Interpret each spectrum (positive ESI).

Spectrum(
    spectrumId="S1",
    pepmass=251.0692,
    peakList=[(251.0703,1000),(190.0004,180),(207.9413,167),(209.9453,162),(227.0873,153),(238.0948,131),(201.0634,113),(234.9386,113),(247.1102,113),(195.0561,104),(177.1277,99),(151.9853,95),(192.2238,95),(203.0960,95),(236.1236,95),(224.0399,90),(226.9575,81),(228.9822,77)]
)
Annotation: Composition C14H12NaO3+; not identified further. Another ion of the same compound would help confirm this. RT 491 s.

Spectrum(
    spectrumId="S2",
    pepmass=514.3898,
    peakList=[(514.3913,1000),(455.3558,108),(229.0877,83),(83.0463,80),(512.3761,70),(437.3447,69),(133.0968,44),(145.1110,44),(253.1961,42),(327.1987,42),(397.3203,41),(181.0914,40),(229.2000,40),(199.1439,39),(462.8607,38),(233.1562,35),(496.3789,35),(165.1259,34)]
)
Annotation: Ion formula probably C32H52NO4+. A better scan would help confirm this. RT 492 s.

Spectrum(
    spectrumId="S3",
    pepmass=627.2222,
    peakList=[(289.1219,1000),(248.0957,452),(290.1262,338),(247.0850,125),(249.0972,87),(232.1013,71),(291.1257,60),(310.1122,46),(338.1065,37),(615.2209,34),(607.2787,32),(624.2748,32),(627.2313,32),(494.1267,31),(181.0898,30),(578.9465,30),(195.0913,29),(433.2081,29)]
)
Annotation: Candidate ion formulas, none certain: C24H39N2O17+ (88% of fragment height). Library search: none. RT 494 s.

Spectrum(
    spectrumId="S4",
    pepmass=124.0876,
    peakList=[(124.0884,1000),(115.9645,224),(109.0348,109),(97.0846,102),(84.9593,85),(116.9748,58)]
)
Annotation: Ion formula probably C6H10N3+. A better scan would help confirm this. RT 496 s.

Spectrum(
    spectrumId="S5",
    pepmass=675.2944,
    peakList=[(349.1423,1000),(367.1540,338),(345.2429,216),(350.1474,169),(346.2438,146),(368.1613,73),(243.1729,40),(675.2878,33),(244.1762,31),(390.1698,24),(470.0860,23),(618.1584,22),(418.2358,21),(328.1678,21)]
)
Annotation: Ion formula probably C40H44NaO8+. RT 499 s.

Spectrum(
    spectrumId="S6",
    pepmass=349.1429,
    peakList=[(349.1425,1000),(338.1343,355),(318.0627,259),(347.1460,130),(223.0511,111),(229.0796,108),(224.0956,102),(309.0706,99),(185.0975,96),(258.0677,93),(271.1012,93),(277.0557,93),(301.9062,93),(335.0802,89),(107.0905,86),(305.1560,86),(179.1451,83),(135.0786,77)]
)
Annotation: Ion formula probably C20H22NaO4+. Another ion of the same compound would help confirm this. Some main peaks are unassigned, so the spectrum may be mixed. RT 500 s.

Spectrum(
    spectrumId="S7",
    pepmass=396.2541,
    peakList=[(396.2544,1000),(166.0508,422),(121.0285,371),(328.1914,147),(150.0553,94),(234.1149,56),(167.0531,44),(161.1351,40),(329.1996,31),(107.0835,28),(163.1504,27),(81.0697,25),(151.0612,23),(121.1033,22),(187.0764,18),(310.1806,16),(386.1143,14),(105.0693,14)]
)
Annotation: Ion formula probably C25H34NO3+. RT 501 s.
Peak formulas, by exact mass: 81.0697: C6H9+; 121.0285: C7H5O2+; 150.0553: C8H8NO2+; 166.0508: C8H8NO3+; 187.0764: C12H11O2+; 234.1149: C13H16NO3+ (loss of C12H18); 328.1914: C20H26NO3+ (loss of C5H8); 396.2544: C25H34NO3+ (precursor)

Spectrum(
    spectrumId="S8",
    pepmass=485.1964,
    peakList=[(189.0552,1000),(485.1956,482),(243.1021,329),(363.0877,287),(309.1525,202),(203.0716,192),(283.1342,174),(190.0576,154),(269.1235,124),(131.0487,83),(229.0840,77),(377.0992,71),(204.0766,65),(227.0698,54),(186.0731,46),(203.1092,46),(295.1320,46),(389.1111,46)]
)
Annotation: C30H29O6+; most likely C30H28O6 as [M+H]+. No structure assigned. Likely class: Coumarins and derivatives. RT 502 s.
Peak formulas, by exact mass: 131.0487: C9H7O+; 189.0552: C11H9O3+; 203.0716: C12H11O3+; 227.0698: C14H11O3+; 243.1021: C15H15O3+; 283.1342: C18H19O3+; 295.1320: C19H19O3+ (loss of C11H10O3); 363.0877: C21H15O6+ (loss of C9H14); 485.1956: C30H29O6+ (precursor)

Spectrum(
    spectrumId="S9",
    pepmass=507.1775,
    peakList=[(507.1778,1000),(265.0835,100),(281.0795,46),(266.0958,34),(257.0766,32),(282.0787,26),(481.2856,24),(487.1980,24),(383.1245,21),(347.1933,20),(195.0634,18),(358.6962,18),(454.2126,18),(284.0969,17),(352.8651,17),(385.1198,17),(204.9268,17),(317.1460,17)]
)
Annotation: Ion formula probably C30H28NaO6+. A better scan would help confirm this. RT 503 s.

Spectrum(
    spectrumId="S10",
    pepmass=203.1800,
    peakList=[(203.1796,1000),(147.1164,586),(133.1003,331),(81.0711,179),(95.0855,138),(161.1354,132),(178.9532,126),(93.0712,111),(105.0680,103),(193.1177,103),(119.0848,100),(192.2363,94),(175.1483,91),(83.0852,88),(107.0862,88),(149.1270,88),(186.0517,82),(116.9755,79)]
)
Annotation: Composition C15H23+; not identified further. RT 509 s.

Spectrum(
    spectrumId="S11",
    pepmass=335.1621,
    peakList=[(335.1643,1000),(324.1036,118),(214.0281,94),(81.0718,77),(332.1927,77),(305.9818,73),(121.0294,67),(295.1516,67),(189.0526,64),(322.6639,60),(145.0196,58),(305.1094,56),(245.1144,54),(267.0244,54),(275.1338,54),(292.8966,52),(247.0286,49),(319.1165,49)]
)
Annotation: Composition C20H24NaO3+; not identified further. Another ion of the same compound would help confirm this. RT 512 s.

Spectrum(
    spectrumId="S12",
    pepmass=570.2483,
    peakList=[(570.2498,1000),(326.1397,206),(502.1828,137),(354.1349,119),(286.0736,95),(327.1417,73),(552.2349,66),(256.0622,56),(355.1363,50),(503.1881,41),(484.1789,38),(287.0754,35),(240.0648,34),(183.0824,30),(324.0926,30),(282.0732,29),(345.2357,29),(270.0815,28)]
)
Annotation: Candidate ion formulas, none certain: C26H40N3O9S+ (96% of fragment height). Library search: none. RT 513 s.

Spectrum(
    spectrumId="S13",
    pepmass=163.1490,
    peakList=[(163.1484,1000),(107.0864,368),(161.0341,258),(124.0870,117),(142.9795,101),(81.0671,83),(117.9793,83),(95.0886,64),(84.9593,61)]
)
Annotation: Composition C12H19+; not identified further. A better scan would help confirm this. RT 513 s.

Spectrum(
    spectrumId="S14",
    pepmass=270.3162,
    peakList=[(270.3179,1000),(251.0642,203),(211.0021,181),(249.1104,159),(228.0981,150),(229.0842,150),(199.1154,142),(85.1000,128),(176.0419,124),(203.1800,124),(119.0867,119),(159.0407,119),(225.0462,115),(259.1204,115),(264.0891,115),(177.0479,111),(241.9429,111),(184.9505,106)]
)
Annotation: Ion formula probably C18H40N+. Some main peaks are unassigned, so the spectrum may be mixed. RT 515 s.

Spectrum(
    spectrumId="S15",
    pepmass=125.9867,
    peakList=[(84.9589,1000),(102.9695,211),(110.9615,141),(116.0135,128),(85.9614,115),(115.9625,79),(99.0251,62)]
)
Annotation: Reads as calcium adduct ion (CaC3H4NO2+). RT 516 s.

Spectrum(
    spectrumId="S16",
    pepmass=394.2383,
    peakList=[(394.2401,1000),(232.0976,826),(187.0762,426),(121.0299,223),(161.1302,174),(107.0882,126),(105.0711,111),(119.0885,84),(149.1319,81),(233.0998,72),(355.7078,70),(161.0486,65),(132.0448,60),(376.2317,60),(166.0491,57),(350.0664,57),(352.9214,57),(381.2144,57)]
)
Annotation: Fragments with one fitting formula: 105.0711 C8H9+. Candidate ion formulas, none certain: C22H36NO3S+ (74% of fragment height). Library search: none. RT 517 s.

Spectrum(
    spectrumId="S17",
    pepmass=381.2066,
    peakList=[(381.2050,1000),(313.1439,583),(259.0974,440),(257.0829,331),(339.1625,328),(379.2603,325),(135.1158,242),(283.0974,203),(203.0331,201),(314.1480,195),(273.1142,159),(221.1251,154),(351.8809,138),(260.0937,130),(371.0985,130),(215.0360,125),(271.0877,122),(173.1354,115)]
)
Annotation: Ion formula probably C24H29O4+. A better scan would help confirm this. RT 520 s.

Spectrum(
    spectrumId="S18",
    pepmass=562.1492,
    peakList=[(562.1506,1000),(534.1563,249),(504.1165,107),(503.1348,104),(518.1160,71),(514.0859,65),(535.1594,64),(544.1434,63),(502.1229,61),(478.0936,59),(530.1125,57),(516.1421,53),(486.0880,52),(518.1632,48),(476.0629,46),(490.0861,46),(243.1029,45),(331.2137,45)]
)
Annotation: Ion formula probably C33H24NO8+. A better scan would help confirm this. RT 520 s.

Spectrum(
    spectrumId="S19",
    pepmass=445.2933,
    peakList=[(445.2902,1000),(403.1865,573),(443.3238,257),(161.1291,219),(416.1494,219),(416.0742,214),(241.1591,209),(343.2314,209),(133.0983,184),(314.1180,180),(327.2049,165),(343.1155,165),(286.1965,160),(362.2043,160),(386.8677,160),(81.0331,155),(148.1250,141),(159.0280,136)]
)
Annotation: Composition C25H42NaO5+; not identified further. A better scan would help confirm this. Some main peaks are unassigned, so the spectrum may be mixed. RT 520 s.

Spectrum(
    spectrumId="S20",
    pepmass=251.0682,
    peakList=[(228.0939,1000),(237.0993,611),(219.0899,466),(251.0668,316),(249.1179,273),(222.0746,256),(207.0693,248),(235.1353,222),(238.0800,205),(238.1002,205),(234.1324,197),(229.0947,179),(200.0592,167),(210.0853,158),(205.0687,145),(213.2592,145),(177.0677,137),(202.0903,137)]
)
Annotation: Composition C14H12NaO3+; not identified further. Another ion of the same compound would help confirm this. Some main peaks are unassigned, so the spectrum may be mixed. RT 530 s.

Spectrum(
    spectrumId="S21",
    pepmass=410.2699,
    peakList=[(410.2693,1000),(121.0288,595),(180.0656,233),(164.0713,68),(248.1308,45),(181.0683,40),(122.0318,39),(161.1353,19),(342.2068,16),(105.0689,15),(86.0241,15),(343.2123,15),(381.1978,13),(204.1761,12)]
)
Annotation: Ion formula probably C26H36NO3+. RT 530 s.
Peak formulas, by exact mass: 121.0288: C7H5O2+; 164.0713: C9H10NO2+; 180.0656: C9H10NO3+; 248.1308: C14H18NO3+ (loss of C12H18); 410.2693: C26H36NO3+ (precursor)

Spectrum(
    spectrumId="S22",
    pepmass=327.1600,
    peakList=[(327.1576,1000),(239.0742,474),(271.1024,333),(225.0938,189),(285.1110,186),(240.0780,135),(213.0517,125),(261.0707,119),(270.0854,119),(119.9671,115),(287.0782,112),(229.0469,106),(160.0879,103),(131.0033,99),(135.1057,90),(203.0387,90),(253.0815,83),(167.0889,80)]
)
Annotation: Composition C20H23O4+; not identified further. A better scan would help confirm this. RT 535 s.

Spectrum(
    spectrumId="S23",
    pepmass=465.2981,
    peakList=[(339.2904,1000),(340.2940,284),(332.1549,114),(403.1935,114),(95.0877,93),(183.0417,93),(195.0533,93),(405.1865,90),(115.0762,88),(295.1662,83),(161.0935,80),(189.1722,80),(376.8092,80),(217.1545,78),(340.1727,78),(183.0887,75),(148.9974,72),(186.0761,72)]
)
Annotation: C23H46O7P+; most likely C23H45O7P as [M+H]+. No structure assigned. A better scan would help confirm this. RT 535 s.
Peak formulas, by exact mass: 115.0762: C6H11O2+; 183.0417: C5H12O5P+; 295.1662: C13H28O5P+ (loss of C10H18O2); 339.2904: C21H39O3+ (loss of C2H7O4P)
Structure candidates for C23H45O7P [M+H]+, most likely first: CCCCCCCCC=CCCCCCCCC(=O)OCC(O)COP(=O)(OC)OC (0.23); CCCCCCCCC=CCCCCCCCC(=O)OCC(O)COP(=O)(O)OCC (0.21); CCCCCCCCCCCCCCCC=CC(=O)OCC(O)COP(=O)(O)OCC (0.05); something else (0.51)

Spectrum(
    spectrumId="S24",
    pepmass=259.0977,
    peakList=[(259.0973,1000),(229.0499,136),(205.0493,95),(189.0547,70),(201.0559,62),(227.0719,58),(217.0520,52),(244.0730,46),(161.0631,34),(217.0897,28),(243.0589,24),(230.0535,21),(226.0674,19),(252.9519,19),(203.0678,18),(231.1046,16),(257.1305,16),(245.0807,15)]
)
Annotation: C15H15O4+; most likely C15H14O4 as [M+H]+. No structure assigned. RT 536 s.
Peak formulas, by exact mass: 189.0547: C11H9O3+ (loss of C4H6O); 201.0559: C12H9O3+ (loss of C3H6O); 205.0493: C11H9O4+ (loss of C4H6); 217.0520: C12H9O4+ (loss of C3H6); 227.0719: C14H11O3+ (loss of CH4O); 229.0499: C13H9O4+ (loss of C2H6); 245.0807: C14H13O4+ (loss of CH2); 259.0973: C15H15O4+ (precursor)

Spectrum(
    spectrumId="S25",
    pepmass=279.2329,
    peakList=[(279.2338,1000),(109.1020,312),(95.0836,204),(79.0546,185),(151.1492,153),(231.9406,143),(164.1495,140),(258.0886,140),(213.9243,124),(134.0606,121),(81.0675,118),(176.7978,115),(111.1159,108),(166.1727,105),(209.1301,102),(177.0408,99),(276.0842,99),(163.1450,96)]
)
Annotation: Composition C18H31O2+; not identified further. RT 536 s.

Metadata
Species: Citrus sinensis
MS platform: maXis 4G
Preparation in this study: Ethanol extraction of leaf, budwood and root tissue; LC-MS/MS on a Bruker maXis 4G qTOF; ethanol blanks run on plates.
Genotype: rootstock Sour Orange
Setting: orchard grove
Strain: Parson Brown scion
Material: Roots
Extract: ethanol
Disease rating: 3.5
Health: Sick
Data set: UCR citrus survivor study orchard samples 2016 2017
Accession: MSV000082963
